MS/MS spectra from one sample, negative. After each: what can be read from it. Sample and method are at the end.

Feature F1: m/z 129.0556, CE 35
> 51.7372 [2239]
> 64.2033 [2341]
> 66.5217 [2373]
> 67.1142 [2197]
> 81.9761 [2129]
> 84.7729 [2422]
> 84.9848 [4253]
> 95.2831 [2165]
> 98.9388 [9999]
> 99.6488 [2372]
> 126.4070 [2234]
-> Tentative composition C6H9O3-. This scan alone may not settle the call. Much of the strong signal is not assigned to this ion. It comes off at 9.2 min.

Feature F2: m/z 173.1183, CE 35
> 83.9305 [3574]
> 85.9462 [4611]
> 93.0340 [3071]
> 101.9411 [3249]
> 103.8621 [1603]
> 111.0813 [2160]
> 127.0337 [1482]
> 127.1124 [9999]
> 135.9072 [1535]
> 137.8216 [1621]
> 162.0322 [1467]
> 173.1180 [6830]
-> The ion is C9H17O3-. It comes off at 9.4 min.

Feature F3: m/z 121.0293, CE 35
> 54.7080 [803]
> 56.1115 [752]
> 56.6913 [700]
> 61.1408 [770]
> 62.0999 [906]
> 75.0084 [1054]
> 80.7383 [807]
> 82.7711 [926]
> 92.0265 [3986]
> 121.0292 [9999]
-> Tentatively 4-hydroxybenzaldehyde, O=Cc1ccc(O)cc1 or a related isomer (C7H6O2, [M-H]-). It comes off at 9.2 min.

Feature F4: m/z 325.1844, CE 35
> 117.0187 [169]
> 130.9958 [172]
> 183.0117 [4855] C8H7O3S-
> 184.0196 [718] C8H8O3S-•
> 197.0266 [327] C9H9O3S-
> 223.2522 [155]
> 226.7446 [150]
> 314.7680 [176]
> 325.1839 [9999] precursor
-> Ion C18H29O3S-, likely [M-H]- of C18H30O3S; structure open. Likely class: Benzene and substituted derivatives. This scan alone may not settle the call. It comes off at 9.0 min.
Chance of each structure for C18H30O3S [M-H]-: 4-dodecan-3-ylbenzenesulfonic acid, CCCCCCCCCC(CC)c1ccc(S(=O)(=O)O)cc1 16%; 4-dodecan-6-ylbenzenesulfonic acid, CCCCCCC(CCCCC)c1ccc(S(=O)(=O)O)cc1 11%; 4-dodecan-2-ylbenzenesulfonic acid, CCCCCCCCCCC(C)c1ccc(S(=O)(=O)O)cc1 6%; Dodecylbenzenesulfonic acid, CCCCCCCCCCCCc1ccc(S(=O)(=O)O)cc1 5%; none of these 62%

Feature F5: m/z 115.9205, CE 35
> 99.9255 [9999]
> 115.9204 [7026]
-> Likely inorganic or metal-containing ion. It comes off at 9.0 min.

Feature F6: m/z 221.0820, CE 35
> 69.0343 [5849] C4H5O-
> 71.0499 [9999] C4H7O-
> 101.9407 [3188]
> 121.0291 [3005] C7H5O2-
> 134.0367 [2639] C8H6O2-•
-> [M-H]- of C12H14O4; best candidate, uncertain: Monobutyl phthalate, CCCCOC(=O)c1ccccc1C(=O)O. Likely class: Benzene and substituted derivatives. It comes off at 9.1 min.
Chance of each structure for C12H14O4 [M-H]-: Monobutyl phthalate, CCCCOC(=O)c1ccccc1C(=O)O 68%; 7-butoxy-3-hydroxy-3H-2-benzofuran-1-one, CCCCOc1cccc2c1C(=O)OC2O 8%; Diethyl phthalate, CCOC(=O)c1ccccc1C(=O)OCC 4%; none of these 20%

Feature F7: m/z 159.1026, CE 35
> 86.9935 [911]
> 101.0585 [762]
> 102.9884 [5449]
> 113.0968 [9999] C7H13O-
> 130.9836 [2500]
> 159.1023 [3908] precursor
-> Tentative composition C8H15O3-. It comes off at 9.0 min.

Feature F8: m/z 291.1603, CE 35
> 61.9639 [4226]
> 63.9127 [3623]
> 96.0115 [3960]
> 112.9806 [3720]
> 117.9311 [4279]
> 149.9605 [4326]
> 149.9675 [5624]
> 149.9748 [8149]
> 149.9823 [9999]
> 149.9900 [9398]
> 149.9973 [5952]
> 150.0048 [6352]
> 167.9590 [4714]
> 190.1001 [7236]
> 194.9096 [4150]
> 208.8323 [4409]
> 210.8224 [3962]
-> Tentative composition C17H23O4-. Much of the strong signal is not assigned to this ion. It comes off at 9.2 min.

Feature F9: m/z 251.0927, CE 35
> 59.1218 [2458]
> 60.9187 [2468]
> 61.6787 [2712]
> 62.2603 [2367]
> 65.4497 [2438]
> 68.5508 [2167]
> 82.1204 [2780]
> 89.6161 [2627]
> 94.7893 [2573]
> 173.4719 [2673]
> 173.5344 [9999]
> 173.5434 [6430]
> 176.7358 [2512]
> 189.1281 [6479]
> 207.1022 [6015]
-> Tentative composition C13H15O5-. Much of the strong signal is not assigned to this ion. It comes off at 9.2 min.

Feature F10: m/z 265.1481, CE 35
> 79.9572 [724]
> 96.9598 [9999] HO4S-
> 265.1476 [4726] precursor
-> [M-H]- of C12H26O4S; probably Dodecyl sulfate, CCCCCCCCCCCCOS(=O)(=O)O or a near isomer. Likely class: Organic sulfuric acids and derivatives. It comes off at 9.1 min.
Chance of each structure for C12H26O4S [M-H]-: Dodecyl sulfate, CCCCCCCCCCCCOS(=O)(=O)O 73%; none of these 27%

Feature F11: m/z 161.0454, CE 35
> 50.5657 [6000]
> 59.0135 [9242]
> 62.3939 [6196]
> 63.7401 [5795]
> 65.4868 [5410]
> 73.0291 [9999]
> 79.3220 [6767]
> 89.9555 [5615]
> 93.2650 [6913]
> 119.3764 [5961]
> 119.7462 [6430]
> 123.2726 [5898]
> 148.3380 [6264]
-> The ion is C6H9O5-. Much of the strong signal is not assigned to this ion. It comes off at 9.4 min.

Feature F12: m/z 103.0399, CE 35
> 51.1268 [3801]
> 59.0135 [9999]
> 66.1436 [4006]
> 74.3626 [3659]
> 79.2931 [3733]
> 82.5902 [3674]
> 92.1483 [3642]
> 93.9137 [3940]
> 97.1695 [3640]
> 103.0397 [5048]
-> The ion is C4H7O3-. This scan alone may not settle the call. Much of the strong signal is not assigned to this ion. The spectrum may be mixed. It comes off at 9.3 min.

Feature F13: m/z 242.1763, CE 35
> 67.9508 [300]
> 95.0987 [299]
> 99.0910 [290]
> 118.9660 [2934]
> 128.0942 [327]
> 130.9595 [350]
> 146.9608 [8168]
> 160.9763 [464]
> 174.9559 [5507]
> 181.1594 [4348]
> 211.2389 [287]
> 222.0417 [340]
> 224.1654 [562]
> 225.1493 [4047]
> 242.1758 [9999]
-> Ion C13H24NO3-, likely [M-H]- of C13H25NO3; structure open. It comes off at 9.2 min.

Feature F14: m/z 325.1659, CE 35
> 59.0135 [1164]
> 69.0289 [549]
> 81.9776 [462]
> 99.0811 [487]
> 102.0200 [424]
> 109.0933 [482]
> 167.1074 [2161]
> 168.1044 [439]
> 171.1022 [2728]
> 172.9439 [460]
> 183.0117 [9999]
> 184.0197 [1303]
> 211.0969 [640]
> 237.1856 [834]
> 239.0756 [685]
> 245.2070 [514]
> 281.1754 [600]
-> Tentative composition C17H25O6-. The spectrum may be mixed. It comes off at 9.2 min.

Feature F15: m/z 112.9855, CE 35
> 68.9954 [9999] CF3-
> 84.9904 [576] CF3O-
-> Likely Trifluoroacetic acid, O=C(O)C(F)(F)F (C2HF3O2, [M-H]-). It comes off at 9.3 min.
Chance of each structure for C2HF3O2 [M-H]-: Trifluoroacetic acid, O=C(O)C(F)(F)F 81%; none of these 19%

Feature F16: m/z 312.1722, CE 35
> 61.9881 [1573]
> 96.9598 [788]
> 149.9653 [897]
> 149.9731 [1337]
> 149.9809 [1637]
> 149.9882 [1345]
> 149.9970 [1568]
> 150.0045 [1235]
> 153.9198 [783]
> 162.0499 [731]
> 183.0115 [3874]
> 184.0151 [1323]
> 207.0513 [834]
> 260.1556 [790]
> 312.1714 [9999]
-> The ion is C17H27O3S-. The selected precursor is its M+1 isotope peak. It comes off at 9.0 min.

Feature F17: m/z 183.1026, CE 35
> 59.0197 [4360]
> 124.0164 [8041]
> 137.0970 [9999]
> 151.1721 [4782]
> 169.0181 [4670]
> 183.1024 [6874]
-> The ion is C10H15O3-. It comes off at 9.0 min.

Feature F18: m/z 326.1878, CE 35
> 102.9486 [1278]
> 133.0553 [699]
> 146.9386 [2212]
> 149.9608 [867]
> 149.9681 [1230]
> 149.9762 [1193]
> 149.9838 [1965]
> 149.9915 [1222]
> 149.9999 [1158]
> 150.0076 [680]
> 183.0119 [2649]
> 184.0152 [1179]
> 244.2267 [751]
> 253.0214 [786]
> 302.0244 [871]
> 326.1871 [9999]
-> The ion is C18H29O3S-. The selected precursor is its M+1 isotope peak. It comes off at 9.0 min.

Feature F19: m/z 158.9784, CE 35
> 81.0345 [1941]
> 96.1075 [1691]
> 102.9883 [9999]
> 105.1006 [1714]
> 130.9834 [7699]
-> Mass differences fit CO to 130.9834. The spectrum may be mixed. It comes off at 9.2 min.

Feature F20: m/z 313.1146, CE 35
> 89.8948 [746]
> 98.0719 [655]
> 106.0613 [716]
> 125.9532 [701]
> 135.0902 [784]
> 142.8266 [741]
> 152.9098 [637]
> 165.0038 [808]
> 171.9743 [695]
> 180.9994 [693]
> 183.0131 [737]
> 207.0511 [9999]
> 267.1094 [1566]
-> Mass differences fit CH2O2 to 267.1094. It comes off at 8.9 min.

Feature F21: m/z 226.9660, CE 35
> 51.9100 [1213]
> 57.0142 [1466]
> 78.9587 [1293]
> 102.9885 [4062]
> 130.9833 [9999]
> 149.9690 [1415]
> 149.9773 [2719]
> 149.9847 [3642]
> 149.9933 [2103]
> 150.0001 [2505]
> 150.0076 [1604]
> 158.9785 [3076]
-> Likely inorganic or metal-containing ion. It comes off at 9.3 min.

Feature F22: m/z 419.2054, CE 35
> 59.0136 [2130] C2H3O2-
> 107.0497 [2357] C7H7O-
> 140.9118 [2157]
> 189.1284 [4685] C13H17O-
> 229.0842 [9999] C12H14NaO3-
> 258.2216 [1712]
> 271.2064 [6493] C19H27O-
> 283.2637 [6952]
> 315.1960 [4843] C20H27O3-
> 333.2057 [3337] C20H29O4-
> 337.1775 [4428]
> 349.1957 [2356]
> 355.1885 [9735] C20H28NaO4-
> 374.2425 [2213]
-> Tentatively Prostaglandin E2, CCCCCC(O)C=CC1C(O)CC(=O)C1CC=CCCCC(=O)O or a related isomer (C20H32O5, [M-H+HCOONa]-). This ion alone may not settle the call. It comes off at 9.4 min.

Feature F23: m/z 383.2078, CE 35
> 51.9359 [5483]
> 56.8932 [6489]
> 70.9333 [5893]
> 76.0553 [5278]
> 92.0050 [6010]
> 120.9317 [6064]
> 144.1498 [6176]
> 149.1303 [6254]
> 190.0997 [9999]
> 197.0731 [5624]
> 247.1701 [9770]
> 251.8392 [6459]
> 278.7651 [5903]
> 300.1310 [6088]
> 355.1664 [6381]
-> Tentative composition C20H31O7-. This ion alone may not settle the call. Much of the strong signal is not assigned to this ion. It comes off at 9.2 min.

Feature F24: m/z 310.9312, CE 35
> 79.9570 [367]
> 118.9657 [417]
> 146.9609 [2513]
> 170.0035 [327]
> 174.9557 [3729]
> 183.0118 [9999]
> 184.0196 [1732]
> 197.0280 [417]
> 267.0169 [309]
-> Likely inorganic or metal-containing ion. This scan alone may not settle the call. The spectrum may be mixed. It comes off at 9.1 min.

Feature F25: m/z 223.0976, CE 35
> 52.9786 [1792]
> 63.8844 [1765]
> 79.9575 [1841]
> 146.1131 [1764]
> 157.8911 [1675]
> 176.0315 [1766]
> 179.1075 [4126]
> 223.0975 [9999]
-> Ion C12H15O4-, likely [M-H]- of C12H16O4; structure open. It comes off at 9.0 min.

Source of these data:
Source: Homo sapiens
Acquired on: Thermo Fusion Tribrid Orbitrap
Study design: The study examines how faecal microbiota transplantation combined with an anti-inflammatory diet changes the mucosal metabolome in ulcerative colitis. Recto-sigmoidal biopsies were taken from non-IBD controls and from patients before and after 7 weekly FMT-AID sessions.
Treatment: none (non-IBD control)
Clinical group: non-IBD control
Material: colon biopsy
Sample: chromatography: Reversed phase; ACQUITY UPLC CSH C18 (100 x 1 mm, 1.7 um); factor: Control
Title: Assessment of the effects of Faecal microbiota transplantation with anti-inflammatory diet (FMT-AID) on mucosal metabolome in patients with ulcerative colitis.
